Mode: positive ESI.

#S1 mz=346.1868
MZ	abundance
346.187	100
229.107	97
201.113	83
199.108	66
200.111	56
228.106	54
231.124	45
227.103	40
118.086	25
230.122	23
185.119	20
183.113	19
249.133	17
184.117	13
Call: Fragments with one fitting formula: 118.086 C5H12NO2+. Formula: undetermined. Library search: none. Observed at 0.8 min.

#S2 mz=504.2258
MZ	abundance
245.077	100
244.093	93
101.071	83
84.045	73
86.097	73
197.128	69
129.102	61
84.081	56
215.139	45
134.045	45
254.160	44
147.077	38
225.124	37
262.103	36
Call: Fragments with one fitting formula: 147.077 C5H11N2O3+, 129.102 C6H13N2O+, 101.071 C4H9N2O+, 86.097 C5H12N+, 84.081 C5H10N+, 84.045 C4H6NO+. Formula: undetermined. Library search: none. Observed at 0.6 min.

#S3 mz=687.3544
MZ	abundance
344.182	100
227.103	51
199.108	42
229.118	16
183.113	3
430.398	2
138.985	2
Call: Tentative composition C30H51N6O12+. Confidence 0.83. Observed at 0.8 min.
Fragment ions: 344.182 C15H26N3O6+; 229.118 C10H17N2O4+; 227.103 C10H15N2O4+; 199.108 C9H15N2O3+

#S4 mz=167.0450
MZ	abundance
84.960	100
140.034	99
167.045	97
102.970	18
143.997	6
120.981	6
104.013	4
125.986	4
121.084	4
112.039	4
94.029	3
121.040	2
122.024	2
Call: C7H7N2O3+; most likely C7H6N2O3 as [M+H]+. No structure assigned. Observed at 0.8 min.

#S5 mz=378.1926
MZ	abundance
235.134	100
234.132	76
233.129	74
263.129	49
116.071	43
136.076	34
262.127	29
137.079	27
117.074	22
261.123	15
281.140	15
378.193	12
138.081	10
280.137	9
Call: Fragments with one fitting formula: 136.076 C8H10NO+, 116.071 C5H10NO2+. Formula: undetermined. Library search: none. Observed at 1.4 min.

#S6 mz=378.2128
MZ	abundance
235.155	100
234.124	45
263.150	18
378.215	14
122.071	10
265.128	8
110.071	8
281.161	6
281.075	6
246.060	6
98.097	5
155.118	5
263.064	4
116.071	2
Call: Tentative composition C18H28N5O4+. Confidence 0.51. Observed at 0.9 min.
Fragment ions: 378.215 precursor; 281.161 C13H21N4O3+; 263.150 C13H19N4O2+; 235.155 C12H19N4O+; 234.124 C12H16N3O2+; 155.118 C8H15N2O+; 122.071 C6H8N3+; 110.071 C5H8N3+; 98.097 C6H12N+

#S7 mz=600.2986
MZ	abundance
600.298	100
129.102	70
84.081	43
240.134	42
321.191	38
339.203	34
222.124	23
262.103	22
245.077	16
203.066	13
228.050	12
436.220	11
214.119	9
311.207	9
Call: C25H42N7O10+; most likely C25H41N7O10 as [M+H]+. No structure assigned. This scan alone may not settle the call. Confidence 0.92. Observed at 0.6 min.
Structure candidates for C25H41N7O10 [M+H]+, most likely first: CC(C)C(NC(=O)C(CCCCN)NC(=O)C1CCC(=O)N1)C(=O)NC(CC(N)=O)C(=O)NC(CCC(=O)O)C(=O)O (in silico), p=0.12; not listed, p=0.88
Fragment ions: 600.298 precursor; 436.220 C20H30N5O6+; 339.203 C16H27N4O4+; 262.103 C9H16N3O6+; 245.077 C9H13N2O6+; 240.134 C11H18N3O3+; 228.050 C9H10NO6+; 222.124 C11H16N3O2+; 214.119 C9H16N3O3+; 203.066 C7H11N2O5+; 129.102 C6H13N2O+; 84.081 C5H10N+

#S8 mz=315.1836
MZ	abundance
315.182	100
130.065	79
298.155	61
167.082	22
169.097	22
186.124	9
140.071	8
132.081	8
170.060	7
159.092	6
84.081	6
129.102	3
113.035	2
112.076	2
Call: C17H23N4O2+; most likely C17H22N4O2 as [M+H]+. No structure assigned. Confidence 0.75. Observed at 0.9 min.
Fragment ions: 315.182 precursor; 298.155 C17H20N3O2+; 186.124 C8H16N3O2+; 170.060 C11H8NO+; 169.097 C8H13N2O2+; 167.082 C8H11N2O2+; 159.092 C10H11N2+; 140.071 C7H10NO2+; 132.081 C9H10N+; 130.065 C9H8N+; 84.081 C5H10N+

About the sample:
Organism or sample type: Bacillus subtilis
Mass spectrometer: Q Exactive
Time: 96 h
Genotype: wild type
Medium: LB agar
Data set: Pseud Bac timecourse 2
